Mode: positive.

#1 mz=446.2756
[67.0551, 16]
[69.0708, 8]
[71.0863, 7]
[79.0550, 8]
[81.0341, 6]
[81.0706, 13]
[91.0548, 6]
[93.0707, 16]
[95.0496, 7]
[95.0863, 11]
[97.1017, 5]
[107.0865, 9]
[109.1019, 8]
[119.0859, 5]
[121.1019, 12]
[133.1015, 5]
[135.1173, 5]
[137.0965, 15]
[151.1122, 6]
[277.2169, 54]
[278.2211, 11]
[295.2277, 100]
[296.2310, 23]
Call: Ion C22H40NO8+, likely [M+NH4]+ of C22H36O8; structure open. (p = 0.82). It comes off at 1298 s.
Peaks:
  295.2277: C18H31O3+ (loss of C4H9NO5)
  277.2169: C18H29O2+ (loss of C4H11NO6)
  151.1122: C10H15O+
  137.0965: C9H13O+
  135.1173: C10H15+
  133.1015: C10H13+
  121.1019: C9H13+
  119.0859: C9H11+
  109.1019: C8H13+
  107.0865: C8H11+
  97.1017: C7H13+
  95.0863: C7H11+
  95.0496: C6H7O+
  93.0707: C7H9+
  91.0548: C7H7+
  81.0706: C6H9+
  81.0341: C5H5O+
  79.0550: C6H7+
  71.0863: C5H11+
  69.0708: C5H9+
  67.0551: C5H7+

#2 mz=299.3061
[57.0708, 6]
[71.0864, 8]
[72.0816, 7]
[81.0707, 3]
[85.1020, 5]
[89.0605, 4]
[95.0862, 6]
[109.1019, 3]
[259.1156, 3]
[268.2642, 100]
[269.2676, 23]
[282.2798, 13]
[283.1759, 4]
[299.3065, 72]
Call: [M+H]+ of C18H38N2O; a weak lead is N-[3-(methylamino)propyl]tetradecanamide, CCCCCCCCCCCCCC(=O)NCCCNC or something close to it. (p = 0.64). It comes off at 1300 s.
Chance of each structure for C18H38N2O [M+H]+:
  64% N-[3-(methylamino)propyl]tetradecanamide, CCCCCCCCCCCCCC(=O)NCCCNC
  36% other
Peaks:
  299.3065: C18H39N2O+ (precursor)
  282.2798: C18H36NO+ (loss of NH3)
  268.2642: C17H34NO+ (loss of CH5N)
  95.0862: C7H11+
  85.1020: C6H13+
  72.0816: C4H10N+
  71.0864: C5H11+
  57.0708: C4H9+

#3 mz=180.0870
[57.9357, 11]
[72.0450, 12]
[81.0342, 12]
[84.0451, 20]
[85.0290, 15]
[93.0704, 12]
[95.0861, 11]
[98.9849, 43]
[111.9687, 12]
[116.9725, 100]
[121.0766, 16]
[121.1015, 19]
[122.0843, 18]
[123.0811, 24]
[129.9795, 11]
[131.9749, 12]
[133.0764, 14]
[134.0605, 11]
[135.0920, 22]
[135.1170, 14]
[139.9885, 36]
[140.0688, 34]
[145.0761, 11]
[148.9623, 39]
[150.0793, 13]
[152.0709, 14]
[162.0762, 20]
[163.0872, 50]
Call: Ion C6H14NO5+, likely [M+H]+ of C6H13NO5; structure open. Much of the strong signal is not assigned to this ion. It comes off at 1302 s.

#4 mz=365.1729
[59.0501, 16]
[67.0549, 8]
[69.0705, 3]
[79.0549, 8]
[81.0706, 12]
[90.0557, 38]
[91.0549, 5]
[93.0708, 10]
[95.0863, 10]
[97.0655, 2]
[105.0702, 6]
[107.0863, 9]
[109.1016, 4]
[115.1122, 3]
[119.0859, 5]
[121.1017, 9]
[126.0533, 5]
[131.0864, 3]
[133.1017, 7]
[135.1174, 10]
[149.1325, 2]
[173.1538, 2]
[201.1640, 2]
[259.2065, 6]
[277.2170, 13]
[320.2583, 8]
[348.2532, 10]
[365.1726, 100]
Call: Best ion formula, uncertain: C18H30KO5+. This ion alone may not settle the call. (p = 0.75). It comes off at 1305 s.
Peaks:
  365.1726: C18H30KO5+ (precursor)
  201.1640: C15H21+ (loss of C3H9KO5)
  173.1538: C10H21O2+ (loss of C8H9KO3)
  149.1325: C11H17+
  135.1174: C10H15+
  133.1017: C10H13+
  131.0864: C10H11+
  121.1017: C9H13+
  119.0859: C9H11+
  115.1122: C7H15O+
  109.1016: C8H13+
  107.0863: C8H11+
  105.0702: C8H9+
  97.0655: C6H9O+
  95.0863: C7H11+
  93.0708: C7H9+
  91.0549: C7H7+
  81.0706: C6H9+
  79.0549: C6H7+
  69.0705: C5H9+
  67.0549: C5H7+
  59.0501: C3H7O+

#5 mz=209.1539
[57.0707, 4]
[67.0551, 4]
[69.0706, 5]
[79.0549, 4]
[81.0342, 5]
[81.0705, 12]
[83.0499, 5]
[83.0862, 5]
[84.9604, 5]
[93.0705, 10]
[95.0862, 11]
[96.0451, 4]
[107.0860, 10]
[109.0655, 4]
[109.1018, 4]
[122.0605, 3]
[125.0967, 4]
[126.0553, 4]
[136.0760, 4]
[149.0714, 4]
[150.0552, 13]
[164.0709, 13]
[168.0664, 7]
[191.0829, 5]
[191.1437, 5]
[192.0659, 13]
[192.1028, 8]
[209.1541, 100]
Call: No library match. Formula: undetermined. Mass differences fit H2O to 191.1437. Fragments with one fitting formula: 136.0760 C8H10NO+, 125.0967 C8H13O+, 109.1018 C8H13+, 109.0655 C7H9O+, 107.0860 C8H11+, 95.0862 C7H11+, 93.0705 C7H9+, 83.0862 C6H11+, 83.0499 C5H7O+, 81.0705 C6H9+, 81.0342 C5H5O+, 79.0549 C6H7+, 69.0706 C5H9+. Possible markers: 136.0760 (tyrosine immonium). It comes off at 1302 s.

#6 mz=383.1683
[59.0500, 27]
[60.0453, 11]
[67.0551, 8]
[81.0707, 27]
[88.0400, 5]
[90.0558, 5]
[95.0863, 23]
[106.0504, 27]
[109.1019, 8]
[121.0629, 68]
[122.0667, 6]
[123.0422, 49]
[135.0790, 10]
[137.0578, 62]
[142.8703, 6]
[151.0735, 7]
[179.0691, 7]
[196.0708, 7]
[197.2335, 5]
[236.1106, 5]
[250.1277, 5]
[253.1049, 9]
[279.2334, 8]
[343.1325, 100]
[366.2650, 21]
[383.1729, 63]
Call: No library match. Formula: undetermined. Fragments with one fitting formula: 109.1019 C8H13+, 106.0504 C3H8NO3+, 95.0863 C7H11+, 90.0558 C3H8NO2+, 88.0400 C3H6NO2+, 81.0707 C6H9+. It comes off at 1305 s.

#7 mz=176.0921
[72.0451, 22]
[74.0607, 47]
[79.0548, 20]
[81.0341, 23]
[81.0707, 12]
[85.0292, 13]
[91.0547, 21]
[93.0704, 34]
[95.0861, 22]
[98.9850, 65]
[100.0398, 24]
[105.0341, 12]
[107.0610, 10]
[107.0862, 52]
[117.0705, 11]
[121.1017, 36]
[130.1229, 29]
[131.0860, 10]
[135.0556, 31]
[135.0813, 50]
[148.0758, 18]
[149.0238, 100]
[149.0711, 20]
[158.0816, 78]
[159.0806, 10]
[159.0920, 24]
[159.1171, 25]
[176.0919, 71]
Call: Ion C7H14NO4+, likely [M+H]+ of C7H13NO4; structure open. It comes off at 1302 s.

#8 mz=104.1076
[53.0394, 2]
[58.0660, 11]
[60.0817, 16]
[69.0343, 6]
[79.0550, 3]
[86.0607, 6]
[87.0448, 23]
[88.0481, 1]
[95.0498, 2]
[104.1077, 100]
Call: Composition C5H14NO+; not identified further. It comes off at 1305 s.

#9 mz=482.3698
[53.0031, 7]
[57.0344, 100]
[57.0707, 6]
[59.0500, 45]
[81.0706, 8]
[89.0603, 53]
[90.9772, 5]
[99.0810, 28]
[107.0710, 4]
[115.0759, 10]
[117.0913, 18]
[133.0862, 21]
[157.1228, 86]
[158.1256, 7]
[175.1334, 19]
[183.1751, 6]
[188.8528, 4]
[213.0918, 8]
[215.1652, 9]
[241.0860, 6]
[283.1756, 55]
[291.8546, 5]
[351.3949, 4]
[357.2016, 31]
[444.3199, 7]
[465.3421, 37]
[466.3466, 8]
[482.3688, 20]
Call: Ion C24H52NO8+, likely [M+NH4]+ of C24H48O8; structure open. (p = 0.87). It comes off at 1307 s.
Peaks:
  482.3688: C24H52NO8+ (precursor)
  283.1756: C12H27O7+ (loss of C12H25NO)
  215.1652: C12H23O3+
  183.1751: C12H23O+
  175.1334: C9H19O3+
  157.1228: C9H17O2+
  133.0862: C6H13O3+
  117.0913: C6H13O2+
  115.0759: C6H11O2+
  107.0710: C4H11O3+
  99.0810: C6H11O+
  89.0603: C4H9O2+
  81.0706: C6H9+
  59.0500: C3H7O+
  57.0707: C4H9+
  57.0344: C3H5O+
  53.0031: C3HO+

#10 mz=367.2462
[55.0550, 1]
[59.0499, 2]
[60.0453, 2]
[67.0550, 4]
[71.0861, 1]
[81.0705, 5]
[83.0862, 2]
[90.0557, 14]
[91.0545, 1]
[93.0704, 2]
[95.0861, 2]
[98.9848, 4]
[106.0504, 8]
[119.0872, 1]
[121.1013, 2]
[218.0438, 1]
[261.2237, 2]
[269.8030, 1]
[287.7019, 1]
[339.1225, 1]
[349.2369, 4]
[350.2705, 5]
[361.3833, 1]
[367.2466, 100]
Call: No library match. Formula: undetermined. Mass differences fit H2O to 349.2369. Fragments with one fitting formula: 121.1013 C9H13+, 106.0504 C3H8NO3+, 95.0861 C7H11+, 93.0704 C7H9+, 91.0545 C7H7+, 90.0557 C3H8NO2+, 83.0862 C6H11+, 81.0705 C6H9+, 71.0861 C5H11+, 67.0550 C5H7+, 59.0499 C3H7O+. It comes off at 1300 s.

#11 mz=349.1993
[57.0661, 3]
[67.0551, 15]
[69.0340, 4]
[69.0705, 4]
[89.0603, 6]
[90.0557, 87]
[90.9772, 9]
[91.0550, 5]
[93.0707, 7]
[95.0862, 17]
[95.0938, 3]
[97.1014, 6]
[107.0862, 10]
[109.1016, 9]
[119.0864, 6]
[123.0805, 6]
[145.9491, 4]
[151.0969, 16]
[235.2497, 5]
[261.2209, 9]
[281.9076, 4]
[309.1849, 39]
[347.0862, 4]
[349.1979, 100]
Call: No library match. Formula: undetermined. Fragments with one fitting formula: 119.0864 C9H11+, 109.1016 C8H13+, 107.0862 C8H11+, 97.1014 C7H13+, 95.0862 C7H11+, 93.0707 C7H9+, 91.0550 C7H7+, 90.0557 C3H8NO2+, 89.0603 C4H9O2+. It comes off at 1305 s.

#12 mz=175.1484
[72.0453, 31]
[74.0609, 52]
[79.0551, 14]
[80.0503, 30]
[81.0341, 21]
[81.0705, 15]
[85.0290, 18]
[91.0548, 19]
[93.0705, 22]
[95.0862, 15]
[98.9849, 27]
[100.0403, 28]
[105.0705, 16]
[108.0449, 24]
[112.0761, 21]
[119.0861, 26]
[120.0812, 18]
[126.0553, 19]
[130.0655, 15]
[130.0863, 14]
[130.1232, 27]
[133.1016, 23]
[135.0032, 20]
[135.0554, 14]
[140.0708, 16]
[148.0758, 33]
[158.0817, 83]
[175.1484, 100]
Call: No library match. Formula: undetermined. Mass differences fit C3H6 to 133.1016, C4H8 to 119.0861. Fragments with one fitting formula: 133.1016 C10H13+, 119.0861 C9H11+, 105.0705 C8H9+, 95.0862 C7H11+, 93.0705 C7H9+, 91.0548 C7H7+, 81.0705 C6H9+, 79.0551 C6H7+. Possible markers: 91.0548 (benzyl or tropylium). It comes off at 1301 s.

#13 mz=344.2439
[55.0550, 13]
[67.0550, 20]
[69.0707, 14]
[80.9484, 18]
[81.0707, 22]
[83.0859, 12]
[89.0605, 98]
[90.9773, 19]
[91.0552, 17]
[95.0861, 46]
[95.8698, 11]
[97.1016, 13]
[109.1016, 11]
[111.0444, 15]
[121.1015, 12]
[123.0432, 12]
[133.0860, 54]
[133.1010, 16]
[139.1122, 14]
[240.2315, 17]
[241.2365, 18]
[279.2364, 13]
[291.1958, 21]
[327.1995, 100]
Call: Best ion formula, uncertain: C18H34NO5+. (p = 0.82). It comes off at 1306 s.
Peaks:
  139.1122: C9H15O+
  133.1010: C10H13+
  121.1015: C9H13+
  111.0444: C6H7O2+
  109.1016: C8H13+
  97.1016: C7H13+
  95.0861: C7H11+
  91.0552: C7H7+
  83.0859: C6H11+
  81.0707: C6H9+
  69.0707: C5H9+
  67.0550: C5H7+
  55.0550: C4H7+

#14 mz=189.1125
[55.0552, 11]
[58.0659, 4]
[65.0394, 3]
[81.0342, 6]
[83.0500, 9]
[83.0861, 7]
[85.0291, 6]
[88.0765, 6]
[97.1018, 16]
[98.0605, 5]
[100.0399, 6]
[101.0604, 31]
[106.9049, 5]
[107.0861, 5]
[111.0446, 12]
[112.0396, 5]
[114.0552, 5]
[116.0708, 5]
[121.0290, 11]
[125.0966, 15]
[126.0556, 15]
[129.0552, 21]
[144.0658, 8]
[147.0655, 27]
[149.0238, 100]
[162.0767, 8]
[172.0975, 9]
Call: Ion C9H17O4+, likely [M+H]+ of C9H16O4; structure open. (p = 0.95). It comes off at 1301 s.
Peaks:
  147.0655: C6H11O4+ (loss of C3H6)
  129.0552: C6H9O3+ (loss of C3H8O)
  125.0966: C8H13O+ (loss of CH2O2 + H2O)
  111.0446: C6H7O2+ (loss of C3H10O2)
  107.0861: C8H11+ (loss of CH6O4)
  101.0604: C5H9O2+ (loss of C4H8O2)
  97.1018: C7H13+ (loss of C2H4O4)
  85.0291: C4H5O2+ (loss of C5H12O2)
  83.0861: C6H11+ (loss of C3H6O4)
  83.0500: C5H7O+ (loss of C4H10O3)
  81.0342: C5H5O+ (loss of C4H12O3)
  55.0552: C4H7+ (loss of C5H10O4)

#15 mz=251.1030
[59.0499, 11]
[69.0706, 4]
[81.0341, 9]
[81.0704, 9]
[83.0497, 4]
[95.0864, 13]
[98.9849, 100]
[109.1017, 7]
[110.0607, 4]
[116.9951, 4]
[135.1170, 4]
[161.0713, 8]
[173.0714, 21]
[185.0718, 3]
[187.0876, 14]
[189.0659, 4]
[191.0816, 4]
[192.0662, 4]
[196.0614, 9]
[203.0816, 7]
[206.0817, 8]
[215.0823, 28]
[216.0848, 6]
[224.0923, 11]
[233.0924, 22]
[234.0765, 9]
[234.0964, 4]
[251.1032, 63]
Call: Best ion formula, uncertain: C12H15N2O4+. (p = 0.55). It comes off at 1306 s.
Chance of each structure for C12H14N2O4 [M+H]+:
  10% 2-(furan-2-yl)-5-(2S,3S,4-trihydroxybutyl)pyrazine, OCC(O)C(O)Cc1cnc(-c2ccco2)cn1
  10% 2-(furan-2-yl)-6-(2S,3S,4-trihydroxybutyl)pyrazine, OCC(O)C(O)Cc1cncc(-c2ccco2)n1
  80% other
Peaks:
  251.1032: C12H15N2O4+ (precursor)
  234.0765: C12H12NO4+ (loss of NH3)
  233.0924: C12H13N2O3+ (loss of H2O)
  224.0923: C11H14NO4+ (loss of HCN)
  215.0823: C12H11N2O2+ (loss of 2 H2O)
  206.0817: C11H12NO3+ (loss of CH3NO)
  203.0816: C11H11N2O2+ (loss of CH4O2)
  196.0614: C9H10NO4+ (loss of C3H5N)
  191.0816: C10H11N2O2+ (loss of C2H4O2)
  187.0876: C11H11N2O+ (loss of CH2O2 + H2O)
  173.0714: C10H9N2O+ (loss of C2H6O3)
  161.0713: C9H9N2O+ (loss of C3H6O3)
  109.1017: C8H13+ (loss of C4H2N2O4)
  95.0864: C7H11+ (loss of C5H4N2O4)
  81.0704: C6H9+ (loss of C6H6N2O4)
  81.0341: C5H5O+ (loss of C7H10N2O3)
  59.0499: C3H7O+ (loss of C9H8N2O3)

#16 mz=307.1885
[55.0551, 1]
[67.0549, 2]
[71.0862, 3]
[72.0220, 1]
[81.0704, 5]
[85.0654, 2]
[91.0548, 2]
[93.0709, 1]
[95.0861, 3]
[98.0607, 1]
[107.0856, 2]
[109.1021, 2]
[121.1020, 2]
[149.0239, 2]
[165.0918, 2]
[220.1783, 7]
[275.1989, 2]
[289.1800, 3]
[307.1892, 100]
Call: Composition C16H28NaO4+; not identified further. This ion alone may not settle the call. (p = 0.93). It comes off at 1300 s.
Peaks:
  307.1892: C16H28NaO4+ (precursor)
  165.0918: C10H13O2+ (loss of C6H15NaO2)
  121.1020: C9H13+ (loss of C7H15NaO4)
  109.1021: C8H13+ (loss of C8H15NaO4)
  107.0856: C8H11+
  95.0861: C7H11+
  93.0709: C7H9+
  91.0548: C7H7+
  85.0654: C5H9O+
  81.0704: C6H9+
  71.0862: C5H11+
  67.0549: C5H7+
  55.0551: C4H7+

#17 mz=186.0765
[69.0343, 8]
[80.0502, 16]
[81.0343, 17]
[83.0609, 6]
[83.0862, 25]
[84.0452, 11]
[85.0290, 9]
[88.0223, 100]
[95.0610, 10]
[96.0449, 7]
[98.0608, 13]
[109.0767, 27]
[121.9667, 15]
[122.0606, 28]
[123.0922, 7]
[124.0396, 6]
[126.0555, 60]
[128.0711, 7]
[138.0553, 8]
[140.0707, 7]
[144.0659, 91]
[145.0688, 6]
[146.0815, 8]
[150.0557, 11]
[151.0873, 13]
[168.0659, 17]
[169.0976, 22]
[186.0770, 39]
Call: Composition C8H12NO4+; not identified further. (p = 1.00). It comes off at 1301 s.
Chance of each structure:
  22% N-Acetyl-D-Mannosamine, CC(=O)NC(C=O)C(O)C(O)C(O)CO as [M+H-2H2O]+
  6% 2-Acetamidoglucal, CC(=O)NC1=COC(CO)C(O)C1O as [M+H-H2O]+
  4% CC(=O)NC1C2OCC(O2)C(O)C1O as [M+H-H2O]+
  68% other
Peaks:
  186.0770: C8H12NO4+ (precursor)
  168.0659: C8H10NO3+ (loss of H2O)
  150.0557: C8H8NO2+ (loss of 2 H2O)
  144.0659: C6H10NO3+ (loss of C2H2O)
  140.0707: C7H10NO2+ (loss of CH2O2)
  138.0553: C7H8NO2+ (loss of CH4O2)
  128.0711: C6H10NO2+ (loss of C2H2O2)
  126.0555: C6H8NO2+ (loss of C2H4O2)
  124.0396: C6H6NO2+ (loss of C2H6O2)
  122.0606: C7H8NO+ (loss of CH2O2 + H2O)
  98.0608: C5H8NO+ (loss of C3H4O3)
  96.0449: C5H6NO+ (loss of C3H6O3)
  85.0290: C4H5O2+ (loss of C4H7NO2)
  84.0452: C4H6NO+ (loss of C4H6O3)
  83.0862: C6H11+ (loss of C2HNO4)
  81.0343: C5H5O+ (loss of C3H7NO3)
  80.0502: C5H6N+ (loss of C3H6O4)
  69.0343: C4H5O+ (loss of C4H7NO3)

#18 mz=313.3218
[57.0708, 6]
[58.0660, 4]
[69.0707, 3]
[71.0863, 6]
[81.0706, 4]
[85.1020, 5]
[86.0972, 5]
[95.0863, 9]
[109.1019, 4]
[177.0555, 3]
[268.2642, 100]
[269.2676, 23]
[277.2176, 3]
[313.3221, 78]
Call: Likely N-[3-(dimethylamino)propyl]tetradecanamide, CCCCCCCCCCCCCC(=O)NCCCN(C)C or a close isomer (C19H40N2O, [M+H]+). Likely class: Fatty Acyls. (p = 0.78). It comes off at 1307 s.
Chance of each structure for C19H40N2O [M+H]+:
  78% N-[3-(dimethylamino)propyl]tetradecanamide, CCCCCCCCCCCCCC(=O)NCCCN(C)C
  22% other
Peaks:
  313.3221: C19H41N2O+ (precursor)
  268.2642: C17H34NO+ (loss of C2H7N)
  109.1019: C8H13+
  95.0863: C7H11+
  86.0972: C5H12N+
  85.1020: C6H13+
  71.0863: C5H11+
  58.0660: C3H8N+
  57.0708: C4H9+

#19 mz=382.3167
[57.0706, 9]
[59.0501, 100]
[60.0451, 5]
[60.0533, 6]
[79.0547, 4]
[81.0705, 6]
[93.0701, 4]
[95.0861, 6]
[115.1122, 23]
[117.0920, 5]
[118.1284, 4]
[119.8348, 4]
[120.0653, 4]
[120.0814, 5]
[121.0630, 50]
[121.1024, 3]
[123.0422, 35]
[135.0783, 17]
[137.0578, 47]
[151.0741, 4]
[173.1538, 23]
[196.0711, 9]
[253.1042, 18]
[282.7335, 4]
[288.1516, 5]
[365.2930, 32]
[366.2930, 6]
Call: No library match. Formula: undetermined. Fragments with one fitting formula: 115.1122 C7H15O+, 95.0861 C7H11+, 81.0705 C6H9+, 60.0451 C2H6NO+, 57.0706 C4H9+. It comes off at 1304 s.

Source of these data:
Species: Cyrtopodium glutiniferum
Instrument: Q Exactive Plus
Preparation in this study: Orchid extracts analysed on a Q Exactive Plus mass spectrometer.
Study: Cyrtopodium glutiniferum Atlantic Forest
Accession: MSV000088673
